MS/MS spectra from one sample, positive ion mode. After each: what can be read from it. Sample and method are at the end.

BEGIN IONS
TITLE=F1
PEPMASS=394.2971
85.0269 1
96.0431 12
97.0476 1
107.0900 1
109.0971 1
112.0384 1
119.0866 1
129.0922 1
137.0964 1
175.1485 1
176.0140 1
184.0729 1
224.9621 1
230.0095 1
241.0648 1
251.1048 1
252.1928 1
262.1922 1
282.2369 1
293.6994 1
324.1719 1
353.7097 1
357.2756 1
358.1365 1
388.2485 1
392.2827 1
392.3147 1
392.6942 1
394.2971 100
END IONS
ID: Ion formula probably C23H40NO4+. A better scan would help confirm this. tR 6.7 min.

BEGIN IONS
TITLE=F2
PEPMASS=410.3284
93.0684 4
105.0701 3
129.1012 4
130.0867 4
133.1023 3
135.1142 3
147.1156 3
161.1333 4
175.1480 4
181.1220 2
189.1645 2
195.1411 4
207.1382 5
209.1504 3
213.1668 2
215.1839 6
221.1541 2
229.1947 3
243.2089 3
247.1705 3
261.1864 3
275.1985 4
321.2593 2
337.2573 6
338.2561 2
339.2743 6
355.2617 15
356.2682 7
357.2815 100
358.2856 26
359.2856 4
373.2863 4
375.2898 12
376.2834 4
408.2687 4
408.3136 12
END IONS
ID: The ion is C24H44NO4+. A better scan would help confirm this. tR 6.8 min.

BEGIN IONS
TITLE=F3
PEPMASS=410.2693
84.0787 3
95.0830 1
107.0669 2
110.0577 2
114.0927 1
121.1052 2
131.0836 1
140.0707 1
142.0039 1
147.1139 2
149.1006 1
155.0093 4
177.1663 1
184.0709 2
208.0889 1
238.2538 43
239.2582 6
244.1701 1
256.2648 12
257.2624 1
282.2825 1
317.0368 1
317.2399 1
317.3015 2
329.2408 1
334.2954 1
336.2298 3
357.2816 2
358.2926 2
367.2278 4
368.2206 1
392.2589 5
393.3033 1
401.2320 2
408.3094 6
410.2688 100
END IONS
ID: Likely the lipid LPE O-14:1 (C19H40NO6P, [M+H]+). A better scan would help confirm this. tR 6.9 min.
Assigned peaks: 155.0093 C3H8O5P+; 238.2538 C16H32N+; 256.2648 C16H34NO+; 336.2298 C16H35NO4P+ loss of C3H6O2; 392.2589 C19H39NO5P+ loss of H2O; 410.2688 precursor

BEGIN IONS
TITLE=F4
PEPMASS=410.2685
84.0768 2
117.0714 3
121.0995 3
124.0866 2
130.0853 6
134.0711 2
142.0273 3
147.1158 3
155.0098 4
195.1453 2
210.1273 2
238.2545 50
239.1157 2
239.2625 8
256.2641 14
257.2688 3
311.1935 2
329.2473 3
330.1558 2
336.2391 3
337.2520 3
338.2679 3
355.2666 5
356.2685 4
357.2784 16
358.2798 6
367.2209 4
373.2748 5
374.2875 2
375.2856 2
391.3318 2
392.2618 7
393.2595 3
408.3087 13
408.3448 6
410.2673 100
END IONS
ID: Likely the lipid LPE O-14:1 (C19H40NO6P, [M+H]+). tR 6.9 min.
Assigned peaks: 130.0853 C6H12NO2+; 142.0273 C2H9NO4P+; 147.1158 C11H15+; 155.0098 C3H8O5P+; 210.1273 C15H16N+; 238.2545 C16H32N+; 256.2641 C16H34NO+; 337.2520 C17H38O4P+ loss of C2H3NO2; 410.2673 precursor

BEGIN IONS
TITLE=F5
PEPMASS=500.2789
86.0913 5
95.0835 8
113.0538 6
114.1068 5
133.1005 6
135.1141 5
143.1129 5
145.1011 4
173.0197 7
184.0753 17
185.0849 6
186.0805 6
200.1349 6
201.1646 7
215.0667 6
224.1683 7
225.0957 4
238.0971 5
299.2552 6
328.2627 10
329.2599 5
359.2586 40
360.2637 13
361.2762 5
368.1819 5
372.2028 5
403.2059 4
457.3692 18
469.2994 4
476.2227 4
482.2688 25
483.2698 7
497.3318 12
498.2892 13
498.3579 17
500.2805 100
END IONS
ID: Ion formula probably C25H43NO7P+. tR 6.9 min.

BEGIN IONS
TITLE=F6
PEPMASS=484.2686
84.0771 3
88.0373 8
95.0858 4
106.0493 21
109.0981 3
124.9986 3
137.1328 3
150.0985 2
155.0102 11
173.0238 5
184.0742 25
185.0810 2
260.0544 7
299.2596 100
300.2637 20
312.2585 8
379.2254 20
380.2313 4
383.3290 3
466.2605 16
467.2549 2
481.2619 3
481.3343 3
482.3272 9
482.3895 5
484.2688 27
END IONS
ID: A weak lead: LPS 15:0, C21H42NO9P, [M+H]+. tR 6.9 min.
Assigned peaks: 95.0858 C7H11+; 106.0493 C3H8NO3+; 155.0102 C3H8O5P+; 184.0742 C5H15NO4P+; 299.2596 C18H35O3+; 379.2254 C18H36O6P+; 484.2688 precursor

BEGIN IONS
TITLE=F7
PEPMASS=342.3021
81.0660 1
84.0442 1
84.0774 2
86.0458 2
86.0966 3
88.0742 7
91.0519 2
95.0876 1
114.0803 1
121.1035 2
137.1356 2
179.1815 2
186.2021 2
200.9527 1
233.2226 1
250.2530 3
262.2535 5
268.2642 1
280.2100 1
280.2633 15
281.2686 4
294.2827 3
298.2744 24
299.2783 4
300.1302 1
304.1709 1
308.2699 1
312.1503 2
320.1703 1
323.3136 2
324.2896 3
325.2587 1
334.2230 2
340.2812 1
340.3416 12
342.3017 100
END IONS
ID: The ion is C20H40NO3+. A better scan would help confirm this. tR 6.9 min.
Assigned peaks: 84.0442 C4H6NO+; 86.0966 C5H12N+; 250.2530 C17H32N+ loss of C3H8O3; 262.2535 C18H32N+ loss of C2H8O3; 268.2642 C17H34NO+ loss of C3H6O2; 280.2633 C18H34NO+ loss of C2H6O2; 298.2744 C18H36NO2+ loss of C2H4O; 324.2896 C20H38NO2+ loss of H2O; 342.3017 precursor
Structure candidates, most likely first: CCCCCCC=CCCCC(CCC(C(=O)O)C(C)O)CNC as [M+H]+ (0.12); 4-(2-aminoethyl)-2-(1-hydroxyethyl)hexadec-9-enoic acid, CCCCCCC=CCCCCC(CCN)CC(C(=O)O)C(C)O as [M+H]+ (0.06); C=CC(C)(O)CCC1C(C)(O)CCC2C(C)(CO)CCCC12C as [M+NH4]+ (0.05); something else (0.77)

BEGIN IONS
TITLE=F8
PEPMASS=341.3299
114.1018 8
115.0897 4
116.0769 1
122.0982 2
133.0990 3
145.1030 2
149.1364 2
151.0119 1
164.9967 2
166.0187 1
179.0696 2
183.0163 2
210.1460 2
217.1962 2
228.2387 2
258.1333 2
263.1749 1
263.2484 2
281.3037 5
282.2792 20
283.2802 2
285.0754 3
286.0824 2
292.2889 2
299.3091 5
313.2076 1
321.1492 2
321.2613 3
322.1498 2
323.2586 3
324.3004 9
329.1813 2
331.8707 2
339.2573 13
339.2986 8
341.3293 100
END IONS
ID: Tentatively N-[4-(diaminomethylideneamino)butyl]tetradecanamide, CCCCCCCCCCCCCC(=O)NCCCCN=C(N)N or a related isomer (C19H40N4O, [M+H]+). tR 6.7 min.

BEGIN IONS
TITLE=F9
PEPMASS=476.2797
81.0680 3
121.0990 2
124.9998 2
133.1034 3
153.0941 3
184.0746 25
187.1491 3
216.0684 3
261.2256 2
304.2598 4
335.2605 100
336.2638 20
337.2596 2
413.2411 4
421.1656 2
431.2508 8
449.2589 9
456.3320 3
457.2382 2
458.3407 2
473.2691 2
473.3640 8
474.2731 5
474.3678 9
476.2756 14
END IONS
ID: The ion is C23H43NO7P+. A better scan would help confirm this. tR 6.7 min.
Assigned peaks: 335.2605 C21H35O3+; 476.2756 precursor

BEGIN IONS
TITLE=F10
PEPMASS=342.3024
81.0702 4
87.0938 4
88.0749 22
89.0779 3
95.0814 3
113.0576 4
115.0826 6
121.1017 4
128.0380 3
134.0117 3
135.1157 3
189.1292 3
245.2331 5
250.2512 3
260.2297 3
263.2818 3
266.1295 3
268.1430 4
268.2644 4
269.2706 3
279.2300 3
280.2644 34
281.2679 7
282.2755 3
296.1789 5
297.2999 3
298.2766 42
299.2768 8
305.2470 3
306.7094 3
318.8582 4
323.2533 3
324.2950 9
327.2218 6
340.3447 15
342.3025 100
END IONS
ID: Ion formula probably C20H40NO3+. tR 6.9 min.

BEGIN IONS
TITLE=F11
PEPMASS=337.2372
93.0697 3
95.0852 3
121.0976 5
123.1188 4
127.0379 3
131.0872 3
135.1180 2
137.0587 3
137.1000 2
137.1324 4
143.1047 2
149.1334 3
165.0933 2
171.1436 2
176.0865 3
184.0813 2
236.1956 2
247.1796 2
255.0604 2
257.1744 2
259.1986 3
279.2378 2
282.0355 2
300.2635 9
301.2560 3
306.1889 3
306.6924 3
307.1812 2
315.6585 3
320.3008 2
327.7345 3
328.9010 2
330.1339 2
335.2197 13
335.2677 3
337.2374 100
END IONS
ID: Ion formula probably C20H33O4+. tR 6.7 min.

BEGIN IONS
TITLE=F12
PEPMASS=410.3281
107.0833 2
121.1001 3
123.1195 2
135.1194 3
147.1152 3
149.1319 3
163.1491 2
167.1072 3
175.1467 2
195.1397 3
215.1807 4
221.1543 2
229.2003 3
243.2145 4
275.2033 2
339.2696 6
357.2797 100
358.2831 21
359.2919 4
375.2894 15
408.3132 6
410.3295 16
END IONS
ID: [M+NH4]+ of C24H40O4; probably ChenoDeoxyCholic acid, CC(CCC(=O)O)C1CCC2C3C(O)CC4CC(O)CCC4(C)C3CCC12C or a near isomer. Likely class: Steroids and steroid derivatives. tR 6.8 min.
Assigned peaks: 215.1807 C16H23+; 339.2696 C24H35O+ loss of H9NO3; 357.2797 C24H37O2+ loss of 2 H2O + NH3; 375.2894 C24H39O3+ loss of H2O + NH3; 410.3295 precursor
Structure candidates for C24H40O4 [M+NH4]+, most likely first: Deoxycholic acid, CC(CCC(=O)O)C1CCC2C3CCC4CC(O)CCC4(C)C3CC(O)C12C (0.30); ChenoDeoxyCholic acid, CC(CCC(=O)O)C1CCC2C3C(O)CC4CC(O)CCC4(C)C3CCC12C (0.09); Hyodeoxycholic acid, CC(CCC(=O)O)C1CCC2C3CC(O)C4CC(O)CCC4(C)C3CCC12C (0.09); CC(CCC(=O)O)C1CCC2C3CCC4CC(O)CCC4(C)C3C(O)CC12C (0.05); something else (0.47)

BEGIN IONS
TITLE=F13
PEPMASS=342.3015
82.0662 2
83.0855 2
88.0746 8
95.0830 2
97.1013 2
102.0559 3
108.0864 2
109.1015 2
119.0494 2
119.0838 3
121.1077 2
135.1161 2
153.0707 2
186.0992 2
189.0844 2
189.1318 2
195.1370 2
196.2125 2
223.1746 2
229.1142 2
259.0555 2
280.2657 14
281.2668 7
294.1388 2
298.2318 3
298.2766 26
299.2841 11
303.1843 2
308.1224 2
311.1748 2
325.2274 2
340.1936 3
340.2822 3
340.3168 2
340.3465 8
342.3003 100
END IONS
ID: Ion formula probably C20H40NO3+. A better scan would help confirm this. tR 6.9 min.

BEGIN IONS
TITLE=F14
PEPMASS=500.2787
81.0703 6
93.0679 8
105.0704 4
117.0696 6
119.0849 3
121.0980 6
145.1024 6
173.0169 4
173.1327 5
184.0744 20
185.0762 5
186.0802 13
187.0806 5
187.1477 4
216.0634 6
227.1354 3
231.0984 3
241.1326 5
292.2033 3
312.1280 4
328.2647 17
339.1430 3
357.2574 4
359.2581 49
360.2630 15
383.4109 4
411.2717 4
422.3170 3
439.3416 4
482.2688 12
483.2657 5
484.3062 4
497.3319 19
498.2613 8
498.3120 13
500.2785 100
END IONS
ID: Ion formula probably C25H43NO7P+. Likely class: Glycerophospholipids. tR 6.9 min.
Assigned peaks: 81.0703 C6H9+; 105.0704 C8H9+; 117.0696 C9H9+; 119.0849 C9H11+; 173.1327 C13H17+; 187.1477 C14H19+; 216.0634 C5H15NO6P+; 231.0984 C7H20O6P+; 292.2033 C14H31NO3P+; 328.2647 C22H34NO+; 359.2581 C23H35O3+; 482.2688 C25H41NO6P+ loss of H2O; 500.2785 precursor

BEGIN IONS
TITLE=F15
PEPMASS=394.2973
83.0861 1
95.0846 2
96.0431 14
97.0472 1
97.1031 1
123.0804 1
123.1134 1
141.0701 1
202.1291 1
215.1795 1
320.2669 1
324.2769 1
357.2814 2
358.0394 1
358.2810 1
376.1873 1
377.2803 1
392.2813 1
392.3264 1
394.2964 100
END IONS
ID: Ion formula probably C23H40NO4+. A better scan would help confirm this. tR 6.7 min.

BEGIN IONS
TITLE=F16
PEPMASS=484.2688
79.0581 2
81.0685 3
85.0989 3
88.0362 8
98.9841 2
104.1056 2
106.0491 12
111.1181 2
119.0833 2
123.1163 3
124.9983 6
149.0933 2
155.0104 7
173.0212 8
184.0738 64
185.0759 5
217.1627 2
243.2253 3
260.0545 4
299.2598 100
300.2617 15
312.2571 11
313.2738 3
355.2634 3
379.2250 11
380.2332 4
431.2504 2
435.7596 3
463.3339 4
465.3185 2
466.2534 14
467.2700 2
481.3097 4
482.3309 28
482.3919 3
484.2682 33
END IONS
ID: A weak lead: LPS 15:0, C21H42NO9P, [M+H]+. tR 6.9 min.
Assigned peaks: 106.0491 C3H8NO3+; 155.0104 C3H8O5P+; 173.0212 C3H10O6P+; 184.0738 C5H15NO4P+; 299.2598 C18H35O3+; 379.2250 C18H36O6P+; 466.2534 C21H41NO8P+ loss of H2O; 484.2682 precursor

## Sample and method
Source: Mus musculus
MS platform: maXis
Study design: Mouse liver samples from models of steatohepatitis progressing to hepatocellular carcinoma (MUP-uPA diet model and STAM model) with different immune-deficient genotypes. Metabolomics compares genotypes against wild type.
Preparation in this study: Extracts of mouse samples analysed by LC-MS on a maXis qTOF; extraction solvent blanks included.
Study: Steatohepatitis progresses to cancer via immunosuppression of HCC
